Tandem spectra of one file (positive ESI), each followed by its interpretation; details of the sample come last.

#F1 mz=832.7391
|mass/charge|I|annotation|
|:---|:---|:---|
|88.1119|100.00||
|184.0733|10.28|C9H12O4+•|
|488.1599|9.91||
|575.4996|12.21||
Best ion formula, uncertain: C52H98NO6+. Elutes at 19.8 min. Energy setting: 30.

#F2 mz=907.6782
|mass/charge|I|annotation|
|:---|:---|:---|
|95.0852|3.24|C7H11+|
|97.1007|1.79|C7H13+|
|100.8538|5.18||
|105.0696|1.67|C8H9+|
|109.1011|1.68|C8H13+|
|117.0696|1.50|C9H9+|
|119.0856|2.11|C9H11+|
|121.1009|2.40|C9H13+|
|131.0851|1.65|C10H11+|
|133.1013|1.42|C10H13+|
|135.1161|1.16|C10H15+|
|137.1321|1.09|C10H17+|
|145.1012|1.25|C11H13+|
|175.1469|1.50|C13H19+|
|287.2345|4.92|C18H32NaO+|
|299.2579|2.72|C18H35O3+|
|319.2241|1.55|C18H32NaO3+|
|325.2126|2.55|C20H30NaO2+|
|359.2595|1.15||
|583.4725|6.03|C38H63O4+|
|589.5139|1.27||
|603.5336|2.44|C39H71O4+|
|605.4548|19.47||
|606.4570|1.79||
|631.4650|1.30||
|665.4539|11.19|C43H62NaO4+|
|666.4578|1.08||
|907.6785|100.00|C58H92NaO6+ precursor|
Best ion formula, uncertain: C58H92NaO6+. Elutes at 19.8 min. Energy setting: 30.

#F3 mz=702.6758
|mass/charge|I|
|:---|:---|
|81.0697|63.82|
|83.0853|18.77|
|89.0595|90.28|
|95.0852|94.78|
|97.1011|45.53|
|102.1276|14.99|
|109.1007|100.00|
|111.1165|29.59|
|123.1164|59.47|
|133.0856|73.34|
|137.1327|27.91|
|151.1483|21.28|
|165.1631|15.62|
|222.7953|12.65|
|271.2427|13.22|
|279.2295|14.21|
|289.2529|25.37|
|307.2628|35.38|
Fragments with one fitting formula: 165.1631 C12H21+, 151.1483 C11H19+, 137.1327 C10H17+, 133.0856 C6H13O3+, 123.1164 C9H15+, 111.1165 C8H15+, 109.1007 C8H13+, 102.1276 C6H16N+, 97.1011 C7H13+, 95.0852 C7H11+, 89.0595 C4H9O2+, 83.0853 C6H11+, 81.0697 C6H9+. No confident formula. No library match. Elutes at 19.8 min. Energy setting: 30.

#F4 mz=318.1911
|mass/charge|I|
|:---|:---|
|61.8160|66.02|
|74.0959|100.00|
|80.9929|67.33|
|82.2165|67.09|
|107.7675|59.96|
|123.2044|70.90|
Best ion formula, uncertain: C15H28NO6+. This scan alone may not settle the call. Much of the strong signal is not assigned to this ion. Elutes at 19.8 min. Energy setting: 30.

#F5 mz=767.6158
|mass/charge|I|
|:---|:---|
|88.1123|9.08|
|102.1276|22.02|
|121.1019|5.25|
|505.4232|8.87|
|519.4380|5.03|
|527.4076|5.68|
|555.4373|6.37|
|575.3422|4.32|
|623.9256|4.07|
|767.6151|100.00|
The ion is C47H84NaO6+. This scan alone may not settle the call. Elutes at 19.8 min. Energy setting: 30.

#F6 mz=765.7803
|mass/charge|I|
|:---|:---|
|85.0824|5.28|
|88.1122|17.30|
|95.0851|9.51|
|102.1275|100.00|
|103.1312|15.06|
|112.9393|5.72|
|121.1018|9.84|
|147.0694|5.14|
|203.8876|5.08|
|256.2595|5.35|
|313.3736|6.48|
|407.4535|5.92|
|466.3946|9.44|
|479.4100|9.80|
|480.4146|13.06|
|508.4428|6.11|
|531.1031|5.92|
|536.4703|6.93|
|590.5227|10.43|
Fragments with one fitting formula: 102.1275 C6H16N+, 95.0851 C7H11+, 88.1122 C5H14N+. No confident formula. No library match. The spectrum may be mixed. Elutes at 19.8 min. Energy setting: 30.

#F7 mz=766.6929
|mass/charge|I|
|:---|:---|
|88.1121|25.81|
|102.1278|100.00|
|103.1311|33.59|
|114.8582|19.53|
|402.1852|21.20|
Best ion formula, uncertain: C47H92NO6+. This scan alone may not settle the call. Elutes at 19.8 min. Energy setting: 30.

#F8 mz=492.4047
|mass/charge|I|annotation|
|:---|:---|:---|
|55.4455|1.72||
|58.2944|1.74||
|88.1122|9.99|C5H14N+|
|102.1275|100.00|C6H16N+|
|168.6582|2.01||
|229.7755|1.86||
|384.5804|2.00||
Best ion formula, uncertain: C30H54NO4+. Elutes at 19.8 min. Energy setting: 30.

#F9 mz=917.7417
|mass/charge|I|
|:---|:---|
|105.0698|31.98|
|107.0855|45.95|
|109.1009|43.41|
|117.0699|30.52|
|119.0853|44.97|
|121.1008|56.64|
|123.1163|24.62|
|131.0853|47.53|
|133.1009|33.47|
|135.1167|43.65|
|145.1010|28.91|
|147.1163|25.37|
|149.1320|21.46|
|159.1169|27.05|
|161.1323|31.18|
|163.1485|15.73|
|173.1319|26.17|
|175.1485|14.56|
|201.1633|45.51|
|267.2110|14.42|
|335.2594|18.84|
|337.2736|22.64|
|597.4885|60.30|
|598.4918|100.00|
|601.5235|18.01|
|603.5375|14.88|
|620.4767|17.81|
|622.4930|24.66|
The ion is C59H98NO6+. Likely class: Glycerolipids. What was isolated is the M+1 isotope of that ion. Elutes at 19.8 min. Energy setting: 30.

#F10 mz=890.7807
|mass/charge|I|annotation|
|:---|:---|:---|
|93.0697|54.44|C7H9+|
|95.0852|59.96|C7H11+|
|97.1011|17.88|C7H13+|
|105.0696|36.45|C8H9+|
|107.0852|45.17|C8H11+|
|109.1008|38.16|C8H13+|
|117.0697|31.03|C9H9+|
|119.0852|44.56|C9H11+|
|121.1009|54.69|C9H13+|
|123.1166|18.18|C9H15+|
|129.0696|15.89|C10H9+|
|131.0854|50.59|C10H11+|
|133.1009|34.16|C10H13+|
|135.1167|42.26|C10H15+|
|145.1010|33.79|C11H13+|
|147.1167|22.08|C11H15+|
|149.1321|19.27|C11H17+|
|159.1167|27.15|C12H15+|
|161.1326|22.58|C12H17+|
|163.1481|21.22|C12H19+|
|173.1319|21.79|C13H17+|
|187.1482|15.78|C14H19+|
|201.1635|44.78|C15H21+|
|267.2113|17.16||
|311.2581|37.13|C19H35O3+|
|339.2908|17.52|C24H37N+•|
|571.4719|100.00||
|595.4729|18.85||
Best ion formula, uncertain: C55H104NO7+. The spectrum may be mixed. Elutes at 19.8 min. Energy setting: 30.

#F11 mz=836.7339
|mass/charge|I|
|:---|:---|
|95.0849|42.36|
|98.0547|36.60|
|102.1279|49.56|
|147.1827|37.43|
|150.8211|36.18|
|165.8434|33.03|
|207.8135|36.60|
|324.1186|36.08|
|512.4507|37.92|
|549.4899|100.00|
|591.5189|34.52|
Best ion formula, uncertain: C51H98NO7+. This scan alone may not settle the call. Elutes at 19.8 min. Energy setting: 30.

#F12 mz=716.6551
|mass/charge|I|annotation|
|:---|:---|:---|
|79.0282|18.60||
|81.0701|41.65|C6H9+|
|83.0854|59.42|C6H11+|
|85.1014|27.61|C6H13+|
|87.0439|21.72|C4H7O2+|
|88.1121|25.24||
|89.0593|49.37||
|95.0856|32.74|C7H11+|
|97.1009|100.00|C7H13+|
|105.0860|24.10||
|107.0862|26.22|C8H11+|
|109.1015|47.73|C8H13+|
|111.1169|57.13|C8H15+|
|121.1008|44.21|C9H13+|
|133.0868|40.94||
|133.1004|26.07|C10H13+|
|135.1171|75.83|C10H15+|
|163.1482|40.87|C12H19+|
|269.2294|29.08||
|287.2379|42.55||
|305.2481|62.26||
Best ion formula, uncertain: C46H86NO4+. Elutes at 19.8 min. Energy setting: 30.

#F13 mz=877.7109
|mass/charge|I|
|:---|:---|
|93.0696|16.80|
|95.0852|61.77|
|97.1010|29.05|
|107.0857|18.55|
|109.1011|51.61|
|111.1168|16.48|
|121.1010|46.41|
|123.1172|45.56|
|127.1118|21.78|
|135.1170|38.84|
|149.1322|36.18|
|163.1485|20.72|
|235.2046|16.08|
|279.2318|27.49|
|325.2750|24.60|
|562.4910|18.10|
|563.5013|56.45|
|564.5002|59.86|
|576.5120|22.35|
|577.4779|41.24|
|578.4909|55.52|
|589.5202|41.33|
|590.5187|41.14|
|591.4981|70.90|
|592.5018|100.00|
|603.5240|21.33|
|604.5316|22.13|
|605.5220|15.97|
Best ion formula, uncertain: C56H94NO6+. What was isolated is the M+1 isotope of that ion. The spectrum may be mixed. Elutes at 19.8 min. Energy setting: 30.

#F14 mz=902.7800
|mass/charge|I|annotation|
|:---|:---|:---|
|95.0853|56.88|C7H11+|
|105.0696|42.53|C8H9+|
|107.0853|31.88|C8H11+|
|109.1009|35.86|C8H13+|
|117.0696|50.05|C9H9+|
|119.0853|54.05|C9H11+|
|121.1009|34.50|C9H13+|
|129.0697|21.83|C10H9+|
|131.0853|67.14|C10H11+|
|133.1010|37.30|C10H13+|
|135.1165|24.98|C10H15+|
|143.0854|17.33|C11H11+|
|145.1010|44.29|C11H13+|
|147.1167|23.10|C11H15+|
|157.1010|15.01|C12H13+|
|159.1166|39.75|C12H15+|
|161.1324|26.44|C12H17+|
|171.1167|16.76|C13H15+|
|173.1324|28.69|C13H17+|
|175.1479|14.23|C13H19+|
|185.1324|22.52|C14H17+|
|201.1636|69.87|C15H21+|
|267.2102|23.60|C20H27+|
|285.2215|14.99|C20H29O+|
|299.2577|82.76|C18H35O3+|
|325.2737|18.75|C20H37O3+|
|583.4717|100.00||
|589.5195|19.19|C38H69O4+|
The ion is C56H104NO7+. This scan alone may not settle the call. The spectrum may be mixed. Elutes at 19.8 min. Energy setting: 30.

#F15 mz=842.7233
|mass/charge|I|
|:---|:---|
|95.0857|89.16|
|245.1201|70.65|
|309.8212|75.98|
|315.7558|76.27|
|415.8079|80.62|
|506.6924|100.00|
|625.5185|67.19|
Best ion formula, uncertain: C53H96NO6+. Elutes at 19.8 min. Energy setting: 30.

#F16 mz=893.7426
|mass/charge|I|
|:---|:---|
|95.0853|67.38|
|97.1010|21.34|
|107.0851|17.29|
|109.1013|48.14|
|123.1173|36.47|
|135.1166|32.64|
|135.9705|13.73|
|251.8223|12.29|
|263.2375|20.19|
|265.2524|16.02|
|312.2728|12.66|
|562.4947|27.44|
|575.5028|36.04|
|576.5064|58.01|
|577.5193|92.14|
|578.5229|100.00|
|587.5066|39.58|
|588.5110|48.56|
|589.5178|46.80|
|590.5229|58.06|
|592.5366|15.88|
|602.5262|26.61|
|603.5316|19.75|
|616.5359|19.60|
Best ion formula, uncertain: C57H98NO6+. What was isolated is the M+1 isotope of that ion. The spectrum may be mixed. Elutes at 19.8 min. Energy setting: 30.

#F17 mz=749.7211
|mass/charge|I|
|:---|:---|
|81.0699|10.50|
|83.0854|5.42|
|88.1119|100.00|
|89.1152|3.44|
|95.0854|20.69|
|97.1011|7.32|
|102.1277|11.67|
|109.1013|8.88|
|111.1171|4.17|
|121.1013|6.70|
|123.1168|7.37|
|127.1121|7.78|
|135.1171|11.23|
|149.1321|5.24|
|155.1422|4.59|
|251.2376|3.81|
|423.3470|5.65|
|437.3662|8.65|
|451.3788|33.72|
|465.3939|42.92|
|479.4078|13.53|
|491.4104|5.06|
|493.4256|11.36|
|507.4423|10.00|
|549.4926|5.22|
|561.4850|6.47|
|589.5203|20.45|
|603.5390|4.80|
Fragments with one fitting formula: 149.1321 C11H17+, 135.1171 C10H15+, 123.1168 C9H15+, 121.1013 C9H13+, 109.1013 C8H13+, 102.1277 C6H16N+, 97.1011 C7H13+, 95.0854 C7H11+, 88.1119 C5H14N+, 83.0854 C6H11+, 81.0699 C6H9+. No confident formula. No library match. Elutes at 19.8 min. Energy setting: 30.

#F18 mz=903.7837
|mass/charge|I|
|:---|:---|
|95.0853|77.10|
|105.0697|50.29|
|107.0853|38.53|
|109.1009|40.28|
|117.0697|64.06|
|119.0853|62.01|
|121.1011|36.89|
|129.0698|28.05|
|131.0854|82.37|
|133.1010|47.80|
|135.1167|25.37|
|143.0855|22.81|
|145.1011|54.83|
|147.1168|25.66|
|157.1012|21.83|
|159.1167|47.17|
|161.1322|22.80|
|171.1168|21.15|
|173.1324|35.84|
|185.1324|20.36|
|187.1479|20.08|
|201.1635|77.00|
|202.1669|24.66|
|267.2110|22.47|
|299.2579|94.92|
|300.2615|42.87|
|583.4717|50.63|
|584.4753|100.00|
Best ion formula, uncertain: C56H104NO7+. What was isolated is the M+1 isotope of that ion. The spectrum may be mixed. Elutes at 19.8 min. Energy setting: 30.

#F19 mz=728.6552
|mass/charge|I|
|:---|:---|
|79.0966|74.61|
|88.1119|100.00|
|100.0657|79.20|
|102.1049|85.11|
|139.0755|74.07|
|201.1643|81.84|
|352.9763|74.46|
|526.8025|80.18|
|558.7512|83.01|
Best ion formula, uncertain: C47H86NO4+. This scan alone may not settle the call. Much of the strong signal is not assigned to this ion. Elutes at 19.8 min. Energy setting: 30.

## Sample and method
Sample origin: Caenorhabditis elegans
Mass spectrometer: Thermo Orbitrap ID-X Tribrid
Sample metadata: time: day 1 adult; material: whole worms (day 1 adults); medium: NGM plates with OP50, 51 mM NaCl; method: positive mode lipidomics, C18; genotype: wild type; sample source: C.Elegans tissue
Data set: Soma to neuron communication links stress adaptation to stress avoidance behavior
